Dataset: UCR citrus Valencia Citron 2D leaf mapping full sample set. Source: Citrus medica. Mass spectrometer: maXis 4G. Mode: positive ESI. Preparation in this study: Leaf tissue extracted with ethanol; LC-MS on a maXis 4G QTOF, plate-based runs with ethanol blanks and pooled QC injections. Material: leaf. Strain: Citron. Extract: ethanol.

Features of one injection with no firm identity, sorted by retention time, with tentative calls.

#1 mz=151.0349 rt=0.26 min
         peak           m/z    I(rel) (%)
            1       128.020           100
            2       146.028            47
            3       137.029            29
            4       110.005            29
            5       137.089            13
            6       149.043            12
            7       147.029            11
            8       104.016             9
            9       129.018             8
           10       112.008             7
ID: Reads as magnesium adduct ion (MgC5H7N2O2+).

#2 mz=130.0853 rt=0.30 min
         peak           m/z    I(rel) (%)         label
            1       130.087           100 C6H12NO2+ (precursor)
            2        84.080            31 C5H10N+ (loss of CH2O2)
            3        85.083             7
            4        84.044             6 C4H6NO+ (loss of C2H6O)
            5       113.954             2
ID: [M+H]+ of C6H11NO2; best candidate, uncertain: Pipecolic acid, O=C(O)C1CCCCN1. Likely class: Carboxylic acids and derivatives.
Candidates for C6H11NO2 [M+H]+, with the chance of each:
  Pipecolic acid, O=C(O)C1CCCCN1 (0.69)
  other (0.31)

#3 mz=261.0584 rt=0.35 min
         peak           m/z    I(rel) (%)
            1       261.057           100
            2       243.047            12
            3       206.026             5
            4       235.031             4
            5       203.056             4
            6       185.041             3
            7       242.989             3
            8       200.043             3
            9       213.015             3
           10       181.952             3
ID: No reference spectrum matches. Formula: undetermined. Losses from the precursor: H2O to 243.047.

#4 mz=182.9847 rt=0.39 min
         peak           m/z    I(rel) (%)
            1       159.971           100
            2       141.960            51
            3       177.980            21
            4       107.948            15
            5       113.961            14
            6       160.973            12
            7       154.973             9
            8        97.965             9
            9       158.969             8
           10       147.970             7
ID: Likely inorganic or metal-containing ion.

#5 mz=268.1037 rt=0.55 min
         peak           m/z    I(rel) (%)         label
            1       136.061           100 C5H6N5+ (loss of C5H8O4)
            2       268.101            37 C10H14N5O4+ (precursor)
            3        97.028             9 C5H5O2+ (loss of C5H9N5O2)
            4       135.987             8
            5       129.025             6
            6       117.090             6
            7       261.012             6
            8       191.026             6
            9       215.049             6
           10       231.017             6
ID: Likely formula C10H13N5O4 ([M+H]+, ion C10H14N5O4+).

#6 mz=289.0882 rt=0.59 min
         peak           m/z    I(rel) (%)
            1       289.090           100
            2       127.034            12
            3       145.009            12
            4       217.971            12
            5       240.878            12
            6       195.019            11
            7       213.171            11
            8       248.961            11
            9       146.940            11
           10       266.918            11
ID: Ion formula probably C10H18NaO8+. This scan alone may not settle the call. Much of the strong signal is not assigned to this ion.

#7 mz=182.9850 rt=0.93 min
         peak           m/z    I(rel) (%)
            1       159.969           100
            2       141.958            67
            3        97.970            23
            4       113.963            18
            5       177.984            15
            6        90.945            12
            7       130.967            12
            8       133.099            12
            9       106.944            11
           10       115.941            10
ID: Likely inorganic or metal-containing ion.

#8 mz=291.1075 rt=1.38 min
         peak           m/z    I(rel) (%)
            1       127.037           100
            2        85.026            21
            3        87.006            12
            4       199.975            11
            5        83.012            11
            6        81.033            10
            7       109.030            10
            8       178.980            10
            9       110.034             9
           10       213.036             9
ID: Ion formula probably C12H19O8+. This scan alone may not settle the call. Much of the strong signal is not assigned to this ion.

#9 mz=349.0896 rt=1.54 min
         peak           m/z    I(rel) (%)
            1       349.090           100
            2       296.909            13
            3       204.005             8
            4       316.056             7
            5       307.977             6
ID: Ion formula probably C15H18NaO8+. This scan alone may not settle the call.

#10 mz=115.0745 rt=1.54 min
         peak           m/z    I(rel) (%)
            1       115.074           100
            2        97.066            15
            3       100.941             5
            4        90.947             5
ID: Ion formula C6H11O2+; adduct and structure open. This scan alone may not settle the call.

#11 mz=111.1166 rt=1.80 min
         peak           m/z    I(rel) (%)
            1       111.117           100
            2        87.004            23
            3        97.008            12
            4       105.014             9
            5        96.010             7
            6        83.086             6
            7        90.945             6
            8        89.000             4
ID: Ion formula probably C8H15+.

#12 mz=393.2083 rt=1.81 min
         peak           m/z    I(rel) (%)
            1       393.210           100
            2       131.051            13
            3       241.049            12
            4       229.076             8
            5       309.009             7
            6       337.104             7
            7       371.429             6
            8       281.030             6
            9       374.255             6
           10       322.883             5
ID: Ion formula probably C16H34NaO9+. Another ion of the same compound would help confirm this.

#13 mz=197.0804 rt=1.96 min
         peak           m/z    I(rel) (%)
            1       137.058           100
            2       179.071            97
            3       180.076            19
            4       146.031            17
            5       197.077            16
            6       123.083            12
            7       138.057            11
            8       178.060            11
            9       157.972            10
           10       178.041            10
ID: Likely formula C10H12O4 ([M+H]+, ion C10H13O4+). Much of the strong signal is not assigned to this ion.

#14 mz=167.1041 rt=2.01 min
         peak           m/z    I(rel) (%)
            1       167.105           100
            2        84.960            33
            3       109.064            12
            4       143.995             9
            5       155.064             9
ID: Ion formula probably C8H16NaO2+.

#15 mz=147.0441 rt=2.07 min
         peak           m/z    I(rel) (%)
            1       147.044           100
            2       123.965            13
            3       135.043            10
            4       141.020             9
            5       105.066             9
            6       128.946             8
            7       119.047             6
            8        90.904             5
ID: Ion formula probably C9H7O2+.

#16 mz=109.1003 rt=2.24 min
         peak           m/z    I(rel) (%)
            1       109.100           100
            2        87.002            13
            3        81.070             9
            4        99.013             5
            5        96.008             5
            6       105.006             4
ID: Ion formula probably C8H13+. This scan alone may not settle the call.

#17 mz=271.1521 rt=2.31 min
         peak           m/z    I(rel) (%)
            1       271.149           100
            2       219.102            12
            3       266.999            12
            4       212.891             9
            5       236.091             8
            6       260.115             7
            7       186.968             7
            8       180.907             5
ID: Ion formula probably C12H24NaO5+. Another ion of the same compound would help confirm this.

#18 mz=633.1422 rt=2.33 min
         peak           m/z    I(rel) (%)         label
            1       633.142           100 C27H30NaO16+ (precursor)
            2       331.098            55
            3       395.033            19 C18H12NaO9+
            4       621.619            16
            5       630.134            15
            6       391.000            14
            7       308.078            14
            8       528.542            13
            9       434.951            12
           10       219.021            11
ID: Tentatively RUTIN, CC1OC(OCC2OC(Oc3c(-c4ccc(O)c(O)c4)oc4cc(O)cc(O)c4c3=O)C(O)C(O)C2O)C(O)C(O)C1O or a related isomer (C27H30O16, [M+Na]+).
Candidates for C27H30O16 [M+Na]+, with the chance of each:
  RUTIN, CC1OC(OCC2OC(Oc3c(-c4ccc(O)c(O)c4)oc4cc(O)cc(O)c4c3=O)C(O)C(O)C2O)C(O)C(O)C1O (0.26)
  CC1OC(OC2C(O)C(CO)OC(Oc3cc(O)c4c(=O)c(O)c(-c5ccc(O)c(O)c5)oc4c3)C2O)C(O)C(O)C1O (0.05)
  CC1OC(OC2C(Oc3c(O)cc4oc(-c5ccc(O)cc5)c(O)c(=O)c4c3O)OC(CO)C(O)C2O)C(O)C(O)C1O (0.05)
  CC1OC(OC(CO)C2OC(Oc3c(-c4ccc(O)c(O)c4)oc4cc(O)cc(O)c4c3=O)C(O)C2O)C(O)C(O)C1O (0.04)
  other (0.60)

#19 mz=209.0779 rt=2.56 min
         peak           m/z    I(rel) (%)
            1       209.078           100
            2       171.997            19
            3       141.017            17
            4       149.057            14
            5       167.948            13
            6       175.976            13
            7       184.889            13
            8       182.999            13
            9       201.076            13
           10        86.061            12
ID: Ion formula C9H14NaO4+; adduct and structure open. Another ion of the same compound would help confirm this. Much of the strong signal is not assigned to this ion.

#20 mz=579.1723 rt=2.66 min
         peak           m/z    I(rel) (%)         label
            1       271.060           100   C15H11O5+
            2       433.114            56 C21H21O10+ (loss of C6H10O4)
            3       579.174            27 C27H31O14+ (precursor)
            4       434.119            16
            5       272.063             9
            6       577.166             2
            7       416.938             2
ID: Tentatively Isorhoifolin, CC1OC(OCC2OC(Oc3cc(O)c4c(=O)cc(-c5ccc(O)cc5)oc4c3)C(O)C(O)C2O)C(O)C(O)C1O or a related isomer (C27H30O14, [M+H]+).
Candidates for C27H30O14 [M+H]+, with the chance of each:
  Isorhoifolin, CC1OC(OCC2OC(Oc3cc(O)c4c(=O)cc(-c5ccc(O)cc5)oc4c3)C(O)C(O)C2O)C(O)C(O)C1O (0.67)
  other (0.33)

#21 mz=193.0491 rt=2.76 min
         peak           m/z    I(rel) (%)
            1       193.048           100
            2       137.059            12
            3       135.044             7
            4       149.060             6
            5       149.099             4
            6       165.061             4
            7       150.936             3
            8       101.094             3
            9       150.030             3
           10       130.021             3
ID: Ion formula probably C10H9O4+.

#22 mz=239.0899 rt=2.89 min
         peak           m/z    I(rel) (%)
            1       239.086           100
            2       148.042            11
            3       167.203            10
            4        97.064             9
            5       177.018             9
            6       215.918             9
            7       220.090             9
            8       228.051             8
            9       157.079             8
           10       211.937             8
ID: Ion formula probably C10H16NaO5+. Another ion of the same compound would help confirm this.

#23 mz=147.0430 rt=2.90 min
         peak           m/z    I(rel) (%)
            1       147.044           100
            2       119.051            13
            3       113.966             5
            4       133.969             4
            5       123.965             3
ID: Ion formula probably C9H7O2+. This scan alone may not settle the call.

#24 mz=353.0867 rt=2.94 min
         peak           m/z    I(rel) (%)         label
            1       147.043           100     C9H7O2+
            2       148.045            16
            3       165.057            10
            4       293.881             7
            5       351.196             7
            6       269.961             6
            7       165.036             4
            8       323.066             4
            9       230.950             4
           10       337.047             4
ID: Likely formula C16H16O9 ([M+H]+, ion C16H17O9+). Another ion of the same compound would help confirm this.

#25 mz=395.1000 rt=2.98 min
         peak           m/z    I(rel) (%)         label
            1       147.045           100     C9H7O2+
            2       127.040            19
            3       109.005            16
            4       194.913            12
            5       153.098            11
            6       313.970             9
            7       363.114             8
            8       297.012             8
            9       390.990             8
           10       119.048             8      C8H7O+
ID: Likely formula C18H20O11 ([M+H-H2O]+, ion C18H19O10+). This scan alone may not settle the call.

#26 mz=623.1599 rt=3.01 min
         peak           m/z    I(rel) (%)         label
            1       317.067           100   C16H13O7+
            2       145.052            25
            3       318.071            18
            4       319.071            14
            5        99.048             6
            6       453.925             6
            7       620.939             6
            8       385.040             6  C15H13O12+
            9       410.426             6
           10       127.037             6
ID: Likely formula C28H30O16 ([M+H]+, ion C28H31O16+).

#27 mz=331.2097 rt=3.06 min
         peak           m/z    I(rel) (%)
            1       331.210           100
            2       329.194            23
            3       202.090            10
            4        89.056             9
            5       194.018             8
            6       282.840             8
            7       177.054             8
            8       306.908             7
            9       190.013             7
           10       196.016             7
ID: Ion formula C15H32NaO6+; adduct and structure open. Another ion of the same compound would help confirm this.

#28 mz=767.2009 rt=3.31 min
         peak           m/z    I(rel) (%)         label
            1       317.066           100   C16H13O7+
            2       145.049            35     C6H9O4+
            3       127.039            24     C6H7O3+
            4       271.084            21
            5       318.065            16
            6       103.037            14
            7       289.092            12   C12H17O8+
            8       349.103            11
            9       187.058            10    C8H11O5+
           10       767.201             9 C34H39O20+ (precursor)
ID: Ion formula probably C34H39O20+.

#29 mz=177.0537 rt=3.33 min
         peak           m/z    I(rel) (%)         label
            1       177.054           100 C10H9O3+ (precursor)
            2       121.065            10 C8H9O+ (loss of C2O2)
            3       133.064             5 C9H9O+ (loss of CO2)
            4       166.018             3
            5       149.062             1
            6       133.084             1
            7       162.030             1
            8       172.027             1
            9       134.085             1
           10       118.043             1
ID: [M+H]+ of C10H8O3; best candidate, uncertain: herniarin, COc1ccc2ccc(=O)oc2c1. Likely class: Coumarins and derivatives. This scan alone may not settle the call.
Candidates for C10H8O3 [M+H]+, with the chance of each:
  herniarin, COc1ccc2ccc(=O)oc2c1 (0.52)
  6-methoxy-3-methylidene-2-benzofuran-1-one, C=C1OC(=O)c2cc(OC)ccc21 (0.03)
  other (0.45)

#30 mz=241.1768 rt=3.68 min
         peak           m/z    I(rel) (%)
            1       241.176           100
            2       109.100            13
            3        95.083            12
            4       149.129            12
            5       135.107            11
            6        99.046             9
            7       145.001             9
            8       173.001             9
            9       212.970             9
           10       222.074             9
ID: Ion formula C12H26NaO3+; adduct and structure open. Another ion of the same compound would help confirm this.
